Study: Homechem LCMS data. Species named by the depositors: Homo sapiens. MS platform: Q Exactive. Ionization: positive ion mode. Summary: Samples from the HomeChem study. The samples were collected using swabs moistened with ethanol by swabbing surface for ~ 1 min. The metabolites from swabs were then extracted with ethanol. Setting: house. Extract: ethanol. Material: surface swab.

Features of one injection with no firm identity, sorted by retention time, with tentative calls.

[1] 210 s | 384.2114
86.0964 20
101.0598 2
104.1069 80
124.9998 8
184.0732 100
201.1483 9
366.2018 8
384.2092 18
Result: A weak lead: LPC 8:0, C16H34NO7P, [M+H]+.
Peaks:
- 86.0964 C5H12N+
- 104.1069 C5H14NO+
- 124.9998 C2H6O4P+
- 184.0732 C5H15NO4P+
- 201.1483 C11H21O3+

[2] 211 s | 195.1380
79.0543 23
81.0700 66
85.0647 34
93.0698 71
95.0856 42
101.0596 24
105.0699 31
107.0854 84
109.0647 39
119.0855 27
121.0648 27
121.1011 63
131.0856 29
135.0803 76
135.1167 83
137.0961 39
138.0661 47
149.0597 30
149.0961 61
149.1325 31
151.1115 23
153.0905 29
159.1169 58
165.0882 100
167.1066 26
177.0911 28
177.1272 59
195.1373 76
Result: Composition C12H19O2+; not identified further.
Peaks:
- 79.0543 C6H7+
- 81.0700 C6H9+
- 85.0647 C5H9O+
- 93.0698 C7H9+
- 95.0856 C7H11+
- 101.0596 C5H9O2+
- 105.0699 C8H9+
- 107.0854 C8H11+
- 109.0647 C7H9O+
- 119.0855 C9H11+
- 121.0648 C8H9O+
- 131.0856 C10H11+
- 135.1167 C10H15+
- 137.0961 C9H13O+
- 149.0961 C10H13O+
- 149.1325 C11H17+
- 151.1115 C10H15O+
- 153.0905 C9H13O2+
- 159.1169 C12H15+
- 167.1066 C10H15O2+
- 177.1272 C12H17O+
- 195.1373 C12H19O2+ (precursor)
Ranked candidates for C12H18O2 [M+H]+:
- C=C(C)C1CC=C(C)C(OC(C)=O)C1, p=12%
- other, p=88%

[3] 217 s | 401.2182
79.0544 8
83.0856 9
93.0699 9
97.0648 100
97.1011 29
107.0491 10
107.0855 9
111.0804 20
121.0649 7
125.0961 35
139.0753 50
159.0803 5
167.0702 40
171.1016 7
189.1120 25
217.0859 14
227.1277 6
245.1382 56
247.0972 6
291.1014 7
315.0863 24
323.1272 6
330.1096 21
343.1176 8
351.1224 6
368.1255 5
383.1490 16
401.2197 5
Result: Low-mass fragments fit 171.1016 C9H15O3+, 121.0649 C8H9O+, 111.0804 C7H11O+, 107.0855 C8H11+, 107.0491 C7H7O+, 97.1011 C7H13+, 97.0648 C6H9O+, 93.0699 C7H9+, 83.0856 C6H11+, 79.0544 C6H7+.

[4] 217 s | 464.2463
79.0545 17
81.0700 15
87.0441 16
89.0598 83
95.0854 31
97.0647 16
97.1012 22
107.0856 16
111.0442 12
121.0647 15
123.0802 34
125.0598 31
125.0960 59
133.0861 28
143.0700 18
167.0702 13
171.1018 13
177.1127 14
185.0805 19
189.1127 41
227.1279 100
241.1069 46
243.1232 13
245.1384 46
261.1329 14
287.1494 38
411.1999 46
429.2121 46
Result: Formula candidates: C25H38NO5S+ 0.68. If C25H38NO5S+: fragments: 411.1999 C25H31O3S+, 245.1384 C12H21O5+, 243.1232 C12H19O5+, 241.1069 C12H17O5+, 227.1279 C12H19O4+, 189.1127 C9H17O4+, 185.0805 C9H13O4+, 171.1018 C9H15O3+, 167.0702 C9H11O3+, 143.0700 C7H11O3+, 125.0598 C7H9O2+, 121.0647 C8H9O+, 111.0442 C6H7O2+, 107.0856 C8H11+, 97.1012 C7H13+, 97.0647 C6H9O+, 95.0854 C7H11+, 87.0441 C4H7O2+, 81.0700 C6H9+, 79.0545 C6H7+.

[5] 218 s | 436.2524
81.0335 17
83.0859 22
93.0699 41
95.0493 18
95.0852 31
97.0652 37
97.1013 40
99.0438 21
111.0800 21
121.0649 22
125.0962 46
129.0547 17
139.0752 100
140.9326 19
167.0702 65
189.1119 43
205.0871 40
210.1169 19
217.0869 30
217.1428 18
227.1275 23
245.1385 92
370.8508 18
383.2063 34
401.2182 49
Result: Ion formula probably C20H38NO9+.
Peaks:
- 81.0335 C5H5O+
- 83.0859 C6H11+
- 93.0699 C7H9+
- 95.0493 C6H7O+
- 95.0852 C7H11+
- 97.0652 C6H9O+
- 97.1013 C7H13+
- 99.0438 C5H7O2+
- 111.0800 C7H11O+
- 121.0649 C8H9O+
- 129.0547 C6H9O3+
- 139.0752 C8H11O2+
- 167.0702 C9H11O3+
- 189.1119 C9H17O4+
- 217.1428 C11H21O4+
- 227.1275 C12H19O4+
- 245.1385 C12H21O5+
- 383.2063 C20H31O7+
- 401.2182 C20H33O8+

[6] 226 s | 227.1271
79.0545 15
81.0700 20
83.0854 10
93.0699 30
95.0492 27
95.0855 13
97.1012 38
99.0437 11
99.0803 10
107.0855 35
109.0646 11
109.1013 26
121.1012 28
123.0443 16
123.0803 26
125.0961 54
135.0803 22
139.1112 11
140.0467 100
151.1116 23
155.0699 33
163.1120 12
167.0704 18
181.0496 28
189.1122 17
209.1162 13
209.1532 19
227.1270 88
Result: Likely formula C12H18O4 ([M+H]+, ion C12H19O4+).
Peaks:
- 79.0545 C6H7+
- 81.0700 C6H9+
- 83.0854 C6H11+
- 93.0699 C7H9+
- 95.0492 C6H7O+
- 95.0855 C7H11+
- 97.1012 C7H13+
- 99.0437 C5H7O2+
- 99.0803 C6H11O+
- 107.0855 C8H11+
- 109.0646 C7H9O+
- 109.1013 C8H13+
- 123.0443 C7H7O2+
- 139.1112 C9H15O+
- 140.0467 C7H8O3+•
- 151.1116 C10H15O+
- 155.0699 C8H11O3+
- 163.1120 C11H15O+
- 167.0704 C9H11O3+
- 189.1122 C9H17O4+
- 209.1162 C12H17O3+
- 227.1270 C12H19O4+ (precursor)

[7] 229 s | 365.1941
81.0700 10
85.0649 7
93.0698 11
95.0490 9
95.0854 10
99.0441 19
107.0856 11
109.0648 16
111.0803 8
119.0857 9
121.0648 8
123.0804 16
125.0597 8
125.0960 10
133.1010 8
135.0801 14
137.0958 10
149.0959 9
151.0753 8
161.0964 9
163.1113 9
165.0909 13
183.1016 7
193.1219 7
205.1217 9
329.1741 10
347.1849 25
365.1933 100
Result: Neutral losses: 2 H2O to 329.1741. Low-mass fragments fit 163.1113 C11H15O+, 151.0753 C9H11O2+, 149.0959 C10H13O+, 137.0958 C9H13O+, 133.1010 C10H13+, 125.0597 C7H9O2+, 121.0648 C8H9O+, 119.0857 C9H11+, 111.0803 C7H11O+, 109.0648 C7H9O+, 107.0856 C8H11+, 99.0441 C5H7O2+, 95.0854 C7H11+, 95.0490 C6H7O+, 93.0698 C7H9+, 85.0649 C5H9O+, 81.0700 C6H9+. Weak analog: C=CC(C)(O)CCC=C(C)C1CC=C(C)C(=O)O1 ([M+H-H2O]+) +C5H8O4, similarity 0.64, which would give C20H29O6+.

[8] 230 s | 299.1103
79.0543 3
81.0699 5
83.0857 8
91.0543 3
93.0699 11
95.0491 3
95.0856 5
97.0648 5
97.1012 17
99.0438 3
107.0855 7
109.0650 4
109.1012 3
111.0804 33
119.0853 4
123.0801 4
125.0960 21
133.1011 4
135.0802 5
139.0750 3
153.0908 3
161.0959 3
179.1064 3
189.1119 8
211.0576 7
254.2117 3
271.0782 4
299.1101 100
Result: [M+Na]+ of C12H20O7; best candidate, uncertain: Triethyl citrate, CCOC(=O)CC(O)(CC(=O)OCC)C(=O)OCC.
Peaks:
- 79.0543 C6H7+
- 81.0699 C6H9+
- 83.0857 C6H11+
- 91.0543 C7H7+
- 93.0699 C7H9+
- 95.0491 C6H7O+
- 95.0856 C7H11+
- 97.0648 C6H9O+
- 97.1012 C7H13+
- 99.0438 C5H7O2+
- 107.0855 C8H11+
- 109.0650 C7H9O+
- 109.1012 C8H13+
- 111.0804 C7H11O+
- 119.0853 C9H11+
- 133.1011 C10H13+
- 139.0750 C8H11O2+
- 153.0908 C9H13O2+
- 161.0959 C11H13O+
- 179.1064 C11H15O2+
- 189.1119 C9H17O4+
- 211.0576 C8H12NaO5+
- 271.0782 C10H16NaO7+
- 299.1101 C12H20NaO7+ (precursor)
Ranked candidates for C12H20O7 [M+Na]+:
- Triethyl citrate, CCOC(=O)CC(O)(CC(=O)OCC)C(=O)OCC, p=51%
- CCOC(=O)C(O)C1CCC(C(O)C(=O)OCC)O1, p=4%
- other, p=45%

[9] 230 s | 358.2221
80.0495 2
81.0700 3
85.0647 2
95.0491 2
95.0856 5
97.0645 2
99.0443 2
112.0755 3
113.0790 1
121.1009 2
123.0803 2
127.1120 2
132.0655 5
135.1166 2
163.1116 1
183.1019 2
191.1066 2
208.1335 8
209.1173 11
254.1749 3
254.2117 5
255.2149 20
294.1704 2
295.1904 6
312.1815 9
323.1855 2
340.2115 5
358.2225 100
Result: Ion formula probably C18H32NO6+.
Peaks:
- 80.0495 C5H6N+
- 81.0700 C6H9+
- 85.0647 C5H9O+
- 95.0491 C6H7O+
- 95.0856 C7H11+
- 97.0645 C6H9O+
- 99.0443 C5H7O2+
- 112.0755 C6H10NO+
- 127.1120 C8H15O+
- 132.0655 C5H10NO3+
- 135.1166 C10H15+
- 163.1116 C11H15O+
- 183.1019 C10H15O3+
- 191.1066 C12H15O2+
- 208.1335 C12H18NO2+
- 209.1173 C12H17O3+
- 254.1749 C14H24NO3+
- 254.2117 C15H28NO2+
- 294.1704 C16H24NO4+
- 295.1904 C17H27O4+
- 312.1815 C16H26NO5+
- 323.1855 C18H27O5+
- 340.2115 C18H30NO5+
- 358.2225 C18H32NO6+ (precursor)

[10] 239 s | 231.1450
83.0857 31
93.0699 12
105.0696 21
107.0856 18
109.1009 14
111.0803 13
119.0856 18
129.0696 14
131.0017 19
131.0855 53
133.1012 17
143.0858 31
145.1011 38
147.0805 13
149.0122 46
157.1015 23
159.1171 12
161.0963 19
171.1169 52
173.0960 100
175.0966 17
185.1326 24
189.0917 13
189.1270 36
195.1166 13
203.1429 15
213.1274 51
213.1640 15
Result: Low-mass fragments fit 133.1012 C10H13+, 119.0856 C9H11+, 111.0803 C7H11O+, 109.1009 C8H13+, 107.0856 C8H11+, 105.0696 C8H9+, 93.0699 C7H9+, 83.0857 C6H11+.

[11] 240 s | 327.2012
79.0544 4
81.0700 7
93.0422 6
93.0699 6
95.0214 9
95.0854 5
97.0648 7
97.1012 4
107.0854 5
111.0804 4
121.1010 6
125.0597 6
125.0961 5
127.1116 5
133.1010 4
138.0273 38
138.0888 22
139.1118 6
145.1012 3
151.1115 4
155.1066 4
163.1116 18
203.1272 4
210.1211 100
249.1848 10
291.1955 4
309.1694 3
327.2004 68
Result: Low-mass fragments fit 127.1116 C8H15O+, 125.0597 C7H9O2+, 107.0854 C8H11+, 97.0648 C6H9O+, 93.0699 C7H9+, 81.0700 C6H9+.

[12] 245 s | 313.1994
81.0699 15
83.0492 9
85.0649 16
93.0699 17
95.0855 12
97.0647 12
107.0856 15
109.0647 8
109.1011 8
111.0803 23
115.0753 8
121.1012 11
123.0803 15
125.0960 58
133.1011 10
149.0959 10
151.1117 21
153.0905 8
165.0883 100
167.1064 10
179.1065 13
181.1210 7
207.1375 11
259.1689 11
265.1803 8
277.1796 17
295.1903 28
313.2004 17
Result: Composition C17H29O5+; not identified further.
Peaks:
- 81.0699 C6H9+
- 83.0492 C5H7O+
- 85.0649 C5H9O+
- 93.0699 C7H9+
- 95.0855 C7H11+
- 97.0647 C6H9O+
- 107.0856 C8H11+
- 109.0647 C7H9O+
- 109.1011 C8H13+
- 111.0803 C7H11O+
- 115.0753 C6H11O2+
- 133.1011 C10H13+
- 149.0959 C10H13O+
- 151.1117 C10H15O+
- 153.0905 C9H13O2+
- 167.1064 C10H15O2+
- 179.1065 C11H15O2+
- 207.1375 C13H19O2+
- 259.1689 C17H23O2+
- 265.1803 C16H25O3+
- 277.1796 C17H25O3+
- 295.1903 C17H27O4+
- 313.2004 C17H29O5+ (precursor)

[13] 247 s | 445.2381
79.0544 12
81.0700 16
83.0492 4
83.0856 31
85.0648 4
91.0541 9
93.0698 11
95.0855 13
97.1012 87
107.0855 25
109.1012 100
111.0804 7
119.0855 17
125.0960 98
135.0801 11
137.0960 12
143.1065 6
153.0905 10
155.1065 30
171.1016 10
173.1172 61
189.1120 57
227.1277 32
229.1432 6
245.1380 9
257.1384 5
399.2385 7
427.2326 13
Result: Low-mass fragments fit 173.1172 C9H17O3+, 171.1016 C9H15O3+, 155.1065 C9H15O2+, 143.1065 C8H15O2+, 137.0960 C9H13O+, 119.0855 C9H11+, 111.0804 C7H11O+, 109.1012 C8H13+, 107.0855 C8H11+, 97.1012 C7H13+, 95.0855 C7H11+, 93.0698 C7H9+, 91.0541 C7H7+, 83.0856 C6H11+, 81.0700 C6H9+, 79.0544 C6H7+. Formula candidates: C29H33O4+ 0.25.

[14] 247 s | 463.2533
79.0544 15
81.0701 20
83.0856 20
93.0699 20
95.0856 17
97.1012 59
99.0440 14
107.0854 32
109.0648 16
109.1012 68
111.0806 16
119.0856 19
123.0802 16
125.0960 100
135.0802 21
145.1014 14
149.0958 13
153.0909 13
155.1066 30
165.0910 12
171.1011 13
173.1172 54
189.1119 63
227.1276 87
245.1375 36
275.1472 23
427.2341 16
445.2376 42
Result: Formula candidates: C22H39O10+ 0.81. Top candidate: [M+H]+ of C22H38O10. If C22H39O10+: peaks explained: 245.1375 C12H21O5+, 227.1276 C12H19O4+, 189.1119 C9H17O4+, 173.1172 C9H17O3+, 171.1011 C9H15O3+, 165.0910 C10H13O2+, 155.1066 C9H15O2+, 153.0909 C9H13O2+, 149.0958 C10H13O+, 145.1014 C11H13+, 119.0856 C9H11+, 111.0806 C7H11O+, 109.1012 C8H13+, 109.0648 C7H9O+, 107.0854 C8H11+, 99.0440 C5H7O2+, 97.1012 C7H13+, 95.0856 C7H11+, 93.0699 C7H9+, 83.0856 C6H11+, 81.0701 C6H9+, 79.0544 C6H7+.

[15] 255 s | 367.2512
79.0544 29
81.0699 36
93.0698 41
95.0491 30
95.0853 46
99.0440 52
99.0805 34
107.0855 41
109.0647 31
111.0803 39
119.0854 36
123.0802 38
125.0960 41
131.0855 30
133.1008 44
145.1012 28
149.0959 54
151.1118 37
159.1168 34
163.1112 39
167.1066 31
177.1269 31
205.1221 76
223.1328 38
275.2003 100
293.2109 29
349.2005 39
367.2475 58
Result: Low-mass fragments fit 159.1168 C12H15+, 151.1118 C10H15O+, 149.0959 C10H13O+, 145.1012 C11H13+, 133.1008 C10H13+, 131.0855 C10H11+, 119.0854 C9H11+, 111.0803 C7H11O+, 109.0647 C7H9O+, 107.0855 C8H11+, 99.0805 C6H11O+, 99.0440 C5H7O2+, 95.0853 C7H11+, 95.0491 C6H7O+, 93.0698 C7H9+, 81.0699 C6H9+, 79.0544 C6H7+.

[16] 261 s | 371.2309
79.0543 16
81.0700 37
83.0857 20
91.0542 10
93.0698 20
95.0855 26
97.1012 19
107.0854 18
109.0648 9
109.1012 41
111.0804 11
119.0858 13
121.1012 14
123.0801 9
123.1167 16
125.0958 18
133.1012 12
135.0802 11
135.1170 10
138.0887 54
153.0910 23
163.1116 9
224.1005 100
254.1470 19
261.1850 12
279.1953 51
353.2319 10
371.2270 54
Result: Low-mass fragments fit 163.1116 C11H15O+, 135.1170 C10H15+, 133.1012 C10H13+, 123.1167 C9H15+, 119.0858 C9H11+, 111.0804 C7H11O+, 109.1012 C8H13+, 109.0648 C7H9O+, 107.0854 C8H11+, 97.1012 C7H13+, 95.0855 C7H11+, 93.0698 C7H9+, 91.0542 C7H7+, 83.0857 C6H11+, 81.0700 C6H9+, 79.0543 C6H7+.

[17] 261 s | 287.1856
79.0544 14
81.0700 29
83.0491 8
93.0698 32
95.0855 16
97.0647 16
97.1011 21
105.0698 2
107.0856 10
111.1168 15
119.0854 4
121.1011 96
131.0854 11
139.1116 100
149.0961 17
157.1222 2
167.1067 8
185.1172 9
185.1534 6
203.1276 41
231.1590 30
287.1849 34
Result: Likely formula C15H26O5 ([M+H]+, ion C15H27O5+).
Peaks:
- 79.0544 C6H7+
- 81.0700 C6H9+
- 83.0491 C5H7O+
- 93.0698 C7H9+
- 95.0855 C7H11+
- 97.0647 C6H9O+
- 97.1011 C7H13+
- 107.0856 C8H11+
- 111.1168 C8H15+
- 131.0854 C10H11+
- 139.1116 C9H15O+
- 149.0961 C10H13O+
- 167.1067 C10H15O2+
- 185.1172 C10H17O3+
- 185.1534 C11H21O2+
- 203.1276 C10H19O4+
- 231.1590 C12H23O4+
- 287.1849 C15H27O5+ (precursor)

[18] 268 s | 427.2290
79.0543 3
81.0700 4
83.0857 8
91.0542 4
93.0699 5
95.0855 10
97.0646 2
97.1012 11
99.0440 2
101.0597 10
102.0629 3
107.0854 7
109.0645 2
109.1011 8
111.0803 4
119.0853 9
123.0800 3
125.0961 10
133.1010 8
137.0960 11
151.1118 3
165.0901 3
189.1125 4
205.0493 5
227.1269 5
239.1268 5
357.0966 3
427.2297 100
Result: Ion formula probably C20H36NaO8+.
Peaks:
- 79.0543 C6H7+
- 81.0700 C6H9+
- 83.0857 C6H11+
- 91.0542 C7H7+
- 93.0699 C7H9+
- 95.0855 C7H11+
- 97.0646 C6H9O+
- 97.1012 C7H13+
- 99.0440 C5H7O2+
- 101.0597 C5H9O2+
- 107.0854 C8H11+
- 109.0645 C7H9O+
- 109.1011 C8H13+
- 111.0803 C7H11O+
- 119.0853 C9H11+
- 133.1010 C10H13+
- 137.0960 C9H13O+
- 151.1118 C10H15O+
- 165.0901 C10H13O2+
- 189.1125 C9H17O4+
- 205.0493 C11H9O4+
- 227.1269 C12H19O4+
- 239.1268 C13H19O4+
- 427.2297 C20H36NaO8+ (precursor)

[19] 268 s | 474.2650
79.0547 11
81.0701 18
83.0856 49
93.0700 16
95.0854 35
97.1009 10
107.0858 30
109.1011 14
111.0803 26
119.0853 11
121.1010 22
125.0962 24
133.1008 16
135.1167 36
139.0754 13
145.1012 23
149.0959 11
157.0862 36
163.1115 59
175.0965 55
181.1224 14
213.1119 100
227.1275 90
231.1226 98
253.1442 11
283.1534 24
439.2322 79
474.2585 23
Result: Low-mass fragments fit 163.1115 C11H15O+, 157.0862 C8H13O3+, 149.0959 C10H13O+, 145.1012 C11H13+, 139.0754 C8H11O2+, 135.1167 C10H15+, 133.1008 C10H13+, 119.0853 C9H11+, 111.0803 C7H11O+, 109.1011 C8H13+, 107.0858 C8H11+, 97.1009 C7H13+, 95.0854 C7H11+, 93.0700 C7H9+, 83.0856 C6H11+, 81.0701 C6H9+, 79.0547 C6H7+.
